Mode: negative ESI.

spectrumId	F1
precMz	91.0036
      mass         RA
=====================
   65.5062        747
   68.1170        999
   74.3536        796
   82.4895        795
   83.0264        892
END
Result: Tentative composition C2H3O4-. This scan alone may not settle the call. Much of the strong signal is not assigned to this ion. RT = 729 s Collision energy 60.

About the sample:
Instrument: Thermo Q Exactive Orbitrap
Study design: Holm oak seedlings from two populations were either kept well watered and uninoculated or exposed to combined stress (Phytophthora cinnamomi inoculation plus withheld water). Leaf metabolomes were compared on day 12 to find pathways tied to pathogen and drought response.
Sample: run type: pooled QC; method: negative mode; chromatography: Reversed phase; ACQUITY UPLC BEH C18 (100 x 2.1mm,1.7um); material: Plant
Dataset: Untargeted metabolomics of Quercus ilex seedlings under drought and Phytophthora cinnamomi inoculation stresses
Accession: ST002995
